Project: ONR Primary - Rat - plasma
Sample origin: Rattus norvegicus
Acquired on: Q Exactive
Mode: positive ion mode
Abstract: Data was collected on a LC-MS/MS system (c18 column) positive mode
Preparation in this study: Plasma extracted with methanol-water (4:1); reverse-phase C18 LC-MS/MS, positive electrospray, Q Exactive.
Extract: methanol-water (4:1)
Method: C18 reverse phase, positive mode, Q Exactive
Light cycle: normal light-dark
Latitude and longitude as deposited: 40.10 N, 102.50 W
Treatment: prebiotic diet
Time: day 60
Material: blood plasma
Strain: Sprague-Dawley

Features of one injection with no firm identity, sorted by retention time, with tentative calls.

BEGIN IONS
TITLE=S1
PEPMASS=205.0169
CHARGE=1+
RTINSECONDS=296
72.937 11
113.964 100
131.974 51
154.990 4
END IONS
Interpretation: Likely inorganic or metal-containing ion. Confidence 0.80.

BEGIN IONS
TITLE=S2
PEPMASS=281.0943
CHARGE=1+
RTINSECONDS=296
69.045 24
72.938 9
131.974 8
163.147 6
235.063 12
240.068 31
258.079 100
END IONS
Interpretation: Reads as iron adduct ion (FeC12H21N2O2+). Confidence 0.65.

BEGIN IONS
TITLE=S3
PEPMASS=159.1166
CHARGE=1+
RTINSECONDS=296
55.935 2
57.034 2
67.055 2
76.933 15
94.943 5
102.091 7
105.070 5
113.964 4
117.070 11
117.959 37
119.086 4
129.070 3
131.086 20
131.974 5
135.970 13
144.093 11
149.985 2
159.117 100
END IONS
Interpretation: Neutral losses: C2H4 to 131.086, C3H6 to 117.070. Composition C12H15+; not identified further. This scan alone may not settle the call.

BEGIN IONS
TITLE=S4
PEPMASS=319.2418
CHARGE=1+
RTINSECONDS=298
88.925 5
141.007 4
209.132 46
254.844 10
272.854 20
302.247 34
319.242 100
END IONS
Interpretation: Ion formula probably C24H31+. This scan alone may not settle the call.

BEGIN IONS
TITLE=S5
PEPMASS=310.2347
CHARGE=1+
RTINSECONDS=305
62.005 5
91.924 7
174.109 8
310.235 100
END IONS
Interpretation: Composition C16H33NNaO3+; not identified further. Another ion of the same compound would help confirm this.

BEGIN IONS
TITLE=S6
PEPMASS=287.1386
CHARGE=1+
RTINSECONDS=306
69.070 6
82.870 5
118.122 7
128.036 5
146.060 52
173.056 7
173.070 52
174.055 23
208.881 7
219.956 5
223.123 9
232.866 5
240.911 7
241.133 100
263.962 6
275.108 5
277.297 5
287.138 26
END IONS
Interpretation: Neutral losses: CH2O2 to 241.133. Peaks explained: 241.133 C15H17N2O+, 223.123 C15H15N2+, 174.055 C10H8NO2+, 173.070 C10H9N2O+, 146.060 C9H8NO+, 69.070 C5H9+. Tentatively 3-methyl-2-(quinoline-2-carbonylamino)pentanoic acid, CCC(C)C(NC(=O)c1ccc2ccccc2n1)C(=O)O or a related isomer (C16H18N2O3, [M+H]+). Confidence 0.62.
Structure candidates for C16H18N2O3 [M+H]+, most likely first: 3-methyl-2-(quinoline-2-carbonylamino)pentanoic acid, CCC(C)C(NC(=O)c1ccc2ccccc2n1)C(=O)O (23%); not listed (77%)

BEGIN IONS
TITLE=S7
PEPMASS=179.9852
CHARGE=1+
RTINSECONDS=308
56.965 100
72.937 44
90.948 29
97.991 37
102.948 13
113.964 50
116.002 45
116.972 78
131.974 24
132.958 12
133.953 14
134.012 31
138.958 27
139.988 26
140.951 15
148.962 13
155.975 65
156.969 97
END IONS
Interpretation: Likely inorganic or metal-containing ion. Confidence 0.80.

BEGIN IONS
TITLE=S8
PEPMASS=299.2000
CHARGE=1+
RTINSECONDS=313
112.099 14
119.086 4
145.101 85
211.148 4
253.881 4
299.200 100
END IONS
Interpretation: Fragment formulas: 211.148 C16H19+, 145.101 C11H13+, 119.086 C9H11+. Ion formula probably C20H27O2+. Confidence 0.81.
Structure candidates, most likely first: CC(C)(O)c1ccc2c(c1)CCC1C(C)(C(=O)O)CCCC21C as [M+H-H2O]+ (26%); C=CCc1ccc2c(c1)CCC1C(C)(C(=O)O)CCCC21C as [M+H]+ (4%); C=C(C)c1ccc2c(c1)CCC1C(C)(C(=O)O)CCCC21C as [M+H]+ (4%); not listed (66%)

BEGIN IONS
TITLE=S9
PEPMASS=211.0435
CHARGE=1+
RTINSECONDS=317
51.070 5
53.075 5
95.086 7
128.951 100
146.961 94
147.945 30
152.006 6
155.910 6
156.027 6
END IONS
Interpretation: Likely inorganic or metal-containing ion. Confidence 0.80.

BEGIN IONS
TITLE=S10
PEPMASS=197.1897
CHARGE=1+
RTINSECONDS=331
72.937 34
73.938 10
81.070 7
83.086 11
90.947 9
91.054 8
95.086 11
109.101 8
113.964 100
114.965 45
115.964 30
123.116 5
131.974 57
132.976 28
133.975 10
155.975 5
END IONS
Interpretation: Ion formula probably C13H25O+. The call may need more than this one scan. Some main peaks are unassigned, so the spectrum may be mixed.

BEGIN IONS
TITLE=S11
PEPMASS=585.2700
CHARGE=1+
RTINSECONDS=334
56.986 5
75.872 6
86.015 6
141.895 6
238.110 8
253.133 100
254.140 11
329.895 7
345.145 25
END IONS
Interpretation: Peaks explained: 345.145 C18H21N2O5+, 253.133 C16H17N2O+. C33H37N4O6+; most likely C33H36N4O6 as [M+H]+. No structure assigned. Class: Tetrapyrroles and derivatives. Confidence 0.90.
Structure candidates for C33H36N4O6 [M+H]+, most likely first: C=CC1=C(C)C(=Cc2[nH]c(Cc3[nH]c(C=C4NC(=O)C(C)=C4CCC(=O)O)c(CCC(=O)O)c3C)c(C)c2C=C)NC1=O (14%); C=CC1=C(C)C(=O)NC1=Cc1[nH]c(Cc2[nH]c(C=C3NC(=O)C(C)=C3CCC(=O)O)c(CCC(=O)O)c2C)c(C=C)c1C (7%); C=C=c1c(C)c(O)[nH]c1=Cc1[nH]c(Cc2[nH]c(C=c3[nH]c(O)c(C)c3=CCC(=O)O)c(CCC(=O)O)c2C)c(C)c1C=C (4%); not listed (75%)

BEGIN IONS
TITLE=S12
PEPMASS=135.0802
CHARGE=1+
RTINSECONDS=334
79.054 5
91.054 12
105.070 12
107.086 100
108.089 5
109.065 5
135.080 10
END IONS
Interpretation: Neutral losses: CO to 107.086, CH2O to 105.070. Assigned ions: 109.065 C7H9O+, 107.086 C8H11+, 105.070 C8H9+, 91.054 C7H7+, 79.054 C6H7+. C9H11O+; most likely C9H10O as [M+H]+. No structure assigned. Confidence 0.88.
Structure candidates for C9H10O [M+H]+, most likely first: 3,4-Dimethylbenzaldehyde, Cc1ccc(C=O)cc1C (15%); 2,4-Dimethylbenzaldehyde, Cc1ccc(C=O)c(C)c1 (7%); 3,5-Dimethylbenzaldehyde, Cc1cc(C)cc(C=O)c1 (4%); not listed (74%)

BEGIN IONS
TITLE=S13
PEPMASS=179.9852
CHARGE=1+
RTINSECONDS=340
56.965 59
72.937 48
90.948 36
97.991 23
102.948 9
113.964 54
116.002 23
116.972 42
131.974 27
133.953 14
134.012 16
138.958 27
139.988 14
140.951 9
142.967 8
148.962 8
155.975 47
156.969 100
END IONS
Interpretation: Reads as iron adduct ion (FeC5H6N3O+). Confidence 0.94.

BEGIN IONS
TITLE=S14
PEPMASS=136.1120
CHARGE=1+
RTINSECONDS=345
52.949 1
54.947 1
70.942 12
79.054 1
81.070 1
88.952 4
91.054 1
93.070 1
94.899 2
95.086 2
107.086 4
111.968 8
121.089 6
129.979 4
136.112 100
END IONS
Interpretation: Fragments: 107.086 C8H11+, 95.086 C7H11+, 93.070 C7H9+, 81.070 C6H9+. Composition C9H14N+; not identified further.

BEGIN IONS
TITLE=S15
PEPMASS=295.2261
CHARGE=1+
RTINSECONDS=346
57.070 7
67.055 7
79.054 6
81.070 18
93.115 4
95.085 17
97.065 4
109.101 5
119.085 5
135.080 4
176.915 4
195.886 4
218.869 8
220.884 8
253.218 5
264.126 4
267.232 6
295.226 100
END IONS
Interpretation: Neutral losses: CO to 267.232. Composition C18H31O3+; not identified further. This scan alone may not settle the call. Confidence 0.96.

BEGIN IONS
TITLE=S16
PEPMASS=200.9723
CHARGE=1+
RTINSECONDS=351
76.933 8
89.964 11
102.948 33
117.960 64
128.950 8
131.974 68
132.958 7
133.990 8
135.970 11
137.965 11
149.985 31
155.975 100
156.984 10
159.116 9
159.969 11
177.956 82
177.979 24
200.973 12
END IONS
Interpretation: Likely inorganic or metal-containing ion. Confidence 0.80.

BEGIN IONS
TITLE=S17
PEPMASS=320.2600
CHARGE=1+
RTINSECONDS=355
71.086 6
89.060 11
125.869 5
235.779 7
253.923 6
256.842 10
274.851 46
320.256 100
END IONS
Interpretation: Formula: undetermined. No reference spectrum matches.

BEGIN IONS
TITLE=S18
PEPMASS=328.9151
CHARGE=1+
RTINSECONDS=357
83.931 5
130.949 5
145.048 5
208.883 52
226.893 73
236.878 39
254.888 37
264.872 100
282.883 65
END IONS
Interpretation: Likely inorganic or metal-containing ion. Confidence 0.80.

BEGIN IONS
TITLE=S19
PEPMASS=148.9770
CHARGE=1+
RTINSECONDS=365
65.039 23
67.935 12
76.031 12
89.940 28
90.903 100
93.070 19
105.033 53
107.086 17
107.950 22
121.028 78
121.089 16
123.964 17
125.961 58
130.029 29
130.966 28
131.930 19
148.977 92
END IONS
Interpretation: Neutral losses: H2O to 130.966. Formula: undetermined. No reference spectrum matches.

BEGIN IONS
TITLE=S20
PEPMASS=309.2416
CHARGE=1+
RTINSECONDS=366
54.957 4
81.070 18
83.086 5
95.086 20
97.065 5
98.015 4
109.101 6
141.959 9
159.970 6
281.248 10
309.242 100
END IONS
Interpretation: Neutral losses: CO to 281.248. Main product ions: 281.248 C18H33O2+, 109.101 C8H13+, 97.065 C6H9O+, 95.086 C7H11+, 83.086 C6H11+, 81.070 C6H9+. Ion formula probably C19H33O3+. Confidence 0.62.

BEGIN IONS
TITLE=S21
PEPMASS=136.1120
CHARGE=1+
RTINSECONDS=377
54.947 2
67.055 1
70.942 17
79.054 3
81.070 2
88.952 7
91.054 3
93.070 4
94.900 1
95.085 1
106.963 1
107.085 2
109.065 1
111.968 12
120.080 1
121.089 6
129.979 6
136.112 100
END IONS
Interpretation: Neutral losses: C2H7N to 91.054. Main product ions: 107.085 C8H11+, 93.070 C7H9+, 91.054 C7H7+, 79.054 C6H7+. Composition C9H14N+; not identified further.

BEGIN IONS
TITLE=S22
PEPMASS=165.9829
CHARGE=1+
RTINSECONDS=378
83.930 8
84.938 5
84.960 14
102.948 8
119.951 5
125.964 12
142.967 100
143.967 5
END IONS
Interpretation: Likely inorganic or metal-containing ion. Confidence 0.80.

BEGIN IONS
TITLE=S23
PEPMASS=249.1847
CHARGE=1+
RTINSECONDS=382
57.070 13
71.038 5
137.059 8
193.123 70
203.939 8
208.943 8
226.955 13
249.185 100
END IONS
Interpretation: Neutral losses: C4H8 to 193.123. Peaks explained: 193.123 C12H17O2+, 137.059 C8H9O2+, 57.070 C4H9+. Likely 3',5'-Bis(tert-butyl)-4'-hydroxyacetophenone, CC(=O)c1cc(C(C)(C)C)c(O)c(C(C)(C)C)c1 (C16H24O2, [M+H]+). Confidence 0.71.
Structure candidates for C16H24O2 [M+H]+, most likely first: 3',5'-Bis(tert-butyl)-4'-hydroxyacetophenone, CC(=O)c1cc(C(C)(C)C)c(O)c(C(C)(C)C)c1 (71%); not listed (29%)

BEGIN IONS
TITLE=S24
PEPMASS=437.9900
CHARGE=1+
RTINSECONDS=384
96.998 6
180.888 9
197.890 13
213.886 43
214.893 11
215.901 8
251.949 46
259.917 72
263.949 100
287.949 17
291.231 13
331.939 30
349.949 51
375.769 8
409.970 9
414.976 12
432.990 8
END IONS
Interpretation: Likely inorganic or metal-containing ion. Confidence 0.80.

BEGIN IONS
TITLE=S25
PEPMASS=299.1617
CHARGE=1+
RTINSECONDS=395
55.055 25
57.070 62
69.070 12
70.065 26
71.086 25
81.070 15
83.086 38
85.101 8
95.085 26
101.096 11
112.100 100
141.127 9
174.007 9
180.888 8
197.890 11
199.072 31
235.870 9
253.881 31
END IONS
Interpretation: Formula: undetermined. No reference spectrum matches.
